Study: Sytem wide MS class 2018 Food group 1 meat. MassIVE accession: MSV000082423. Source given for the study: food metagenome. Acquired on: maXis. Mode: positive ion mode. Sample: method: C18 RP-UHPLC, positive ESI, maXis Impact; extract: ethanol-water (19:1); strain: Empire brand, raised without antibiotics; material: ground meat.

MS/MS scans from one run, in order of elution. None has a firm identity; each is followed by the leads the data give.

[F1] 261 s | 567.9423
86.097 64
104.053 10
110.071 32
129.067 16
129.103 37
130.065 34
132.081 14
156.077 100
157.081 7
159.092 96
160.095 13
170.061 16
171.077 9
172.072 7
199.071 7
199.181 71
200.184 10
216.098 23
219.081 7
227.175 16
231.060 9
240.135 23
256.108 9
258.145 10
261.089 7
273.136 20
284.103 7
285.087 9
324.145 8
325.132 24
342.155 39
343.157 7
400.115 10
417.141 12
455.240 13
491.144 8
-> Fragments with one fitting formula: 172.072 C6H10N3O3+, 171.077 C7H11N2O3+, 159.092 C10H11N2+, 156.077 C6H10N3O2+, 132.081 C9H10N+, 130.065 C9H8N+, 129.103 C6H13N2O+, 129.067 C5H9N2O2+, 110.071 C5H8N3+. Often a marker: 159.092 (tryptophan immonium), 130.065 (indole methylene), 110.071 (histidine immonium); isomers are possible. No formula scored well. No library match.

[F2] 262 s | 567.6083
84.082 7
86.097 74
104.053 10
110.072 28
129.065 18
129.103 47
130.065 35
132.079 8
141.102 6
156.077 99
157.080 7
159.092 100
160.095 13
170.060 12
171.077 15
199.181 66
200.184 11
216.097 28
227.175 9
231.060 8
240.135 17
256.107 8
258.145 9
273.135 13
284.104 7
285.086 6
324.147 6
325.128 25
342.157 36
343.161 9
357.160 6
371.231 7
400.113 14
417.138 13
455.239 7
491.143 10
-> Fragments with one fitting formula: 171.077 C7H11N2O3+, 159.092 C10H11N2+, 156.077 C6H10N3O2+, 130.065 C9H8N+, 129.103 C6H13N2O+, 110.072 C5H8N3+, 86.097 C5H12N+. Often a marker: 159.092 (tryptophan immonium), 130.065 (indole methylene), 110.072 (histidine immonium); isomers are possible. No formula scored well. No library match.

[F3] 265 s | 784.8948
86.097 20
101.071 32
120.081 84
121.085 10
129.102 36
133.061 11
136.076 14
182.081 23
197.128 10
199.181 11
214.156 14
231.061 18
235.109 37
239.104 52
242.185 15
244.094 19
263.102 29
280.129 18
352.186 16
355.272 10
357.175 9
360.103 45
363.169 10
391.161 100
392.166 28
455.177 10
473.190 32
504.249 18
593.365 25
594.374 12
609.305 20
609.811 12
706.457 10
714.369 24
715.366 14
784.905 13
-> Fragments with one fitting formula: 136.076 C8H10NO+, 120.081 C8H10N+, 101.071 C4H9N2O+, 86.097 C5H12N+. Often a marker: 120.081 (phenylalanine immonium), 86.097 (leucine or isoleucine immonium); isomers are possible. No formula scored well. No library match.

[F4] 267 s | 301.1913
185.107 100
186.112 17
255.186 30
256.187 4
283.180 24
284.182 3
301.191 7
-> Likely formula C18H24N2O2 ([M+H]+, ion C18H25N2O2+). Estimated probability 0.81.
Fragment ions: 185.107 = C12H13N2+ | 255.186 = C17H23N2+ (loss of CH2O2) | 301.191 = C18H25N2O2+ precursor

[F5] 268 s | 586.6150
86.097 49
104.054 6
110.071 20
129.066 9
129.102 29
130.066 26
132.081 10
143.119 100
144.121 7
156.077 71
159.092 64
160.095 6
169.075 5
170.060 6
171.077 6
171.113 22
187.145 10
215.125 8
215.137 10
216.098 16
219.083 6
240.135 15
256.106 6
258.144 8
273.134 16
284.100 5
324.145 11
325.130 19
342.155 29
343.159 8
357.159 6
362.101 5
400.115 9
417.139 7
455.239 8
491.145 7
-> Fragments with one fitting formula: 171.077 C7H11N2O3+, 159.092 C10H11N2+, 156.077 C6H10N3O2+, 143.119 C7H15N2O+, 132.081 C9H10N+, 130.066 C9H8N+, 129.066 C5H9N2O2+, 110.071 C5H8N3+, 86.097 C5H12N+. Often a marker: 159.092 (tryptophan immonium), 130.066 (indole methylene), 110.071 (histidine immonium); isomers are possible. No formula scored well. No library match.

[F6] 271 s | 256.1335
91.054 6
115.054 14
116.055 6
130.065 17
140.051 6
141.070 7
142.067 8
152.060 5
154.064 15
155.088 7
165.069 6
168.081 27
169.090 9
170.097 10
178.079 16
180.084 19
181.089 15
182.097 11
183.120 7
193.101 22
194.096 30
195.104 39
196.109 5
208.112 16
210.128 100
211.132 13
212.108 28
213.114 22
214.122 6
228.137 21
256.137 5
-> Likely formula C16H17NO2 ([M+H]+, ion C16H18NO2+). Estimated probability 0.82.
Fragment ions: 91.054 = C7H7+ | 115.054 = C9H7+ | 130.065 = C9H8N+ | 141.070 = C11H9+ | 168.081 = C12H10N+ (loss of C4H8O2) | 170.097 = C12H12N+ (loss of C4H6O2) | 181.089 = C13H11N+• | 182.097 = C13H12N+ (loss of C3H6O2) | 193.101 = C15H13+ (loss of CH5NO2) | 194.096 = C14H12N+ (loss of C2H6O2) | 208.112 = C15H14N+ (loss of CH4O2) | 210.128 = C15H16N+ (loss of CH2O2) | 212.108 = C14H14NO+ (loss of C2H4O)
Structure candidates for C16H17NO2 [M+H]+, most likely first: 5-(4-butylphenyl)pyridine-2-carboxylic acid, CCCCc1ccc(-c2ccc(C(=O)O)nc2)cc1, p=0.16 | something else, p=0.84

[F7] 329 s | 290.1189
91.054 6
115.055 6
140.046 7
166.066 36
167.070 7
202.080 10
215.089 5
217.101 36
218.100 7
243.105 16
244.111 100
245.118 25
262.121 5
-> Probably not a sample metabolite as such: calcium adduct ion, CaC15H22O3+. Estimated probability 0.67.

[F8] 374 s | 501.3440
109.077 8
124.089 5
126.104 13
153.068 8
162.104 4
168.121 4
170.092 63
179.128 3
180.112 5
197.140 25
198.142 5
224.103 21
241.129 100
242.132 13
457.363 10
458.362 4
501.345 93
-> Likely formula C28H44N4O4 ([M+H]+, ion C28H45N4O4+). Likely class: Carboxylic acids and derivatives. Estimated probability 0.97.
Fragment ions: 109.077 = C6H9N2+ | 162.104 = C9H12N3+ | 170.092 = C7H12N3O2+ | 197.140 = C9H17N4O+ | 224.103 = C10H14N3O3+ | 501.345 = C28H45N4O4+ precursor
Structure candidates for C28H44N4O4 [M+H]+, most likely first: CCC=CCC=CCC=CCCCCCCCC(=O)NCCC(=O)NC(Cc1cncn1C)C(=O)O (in silico), p=0.23 | something else, p=0.77
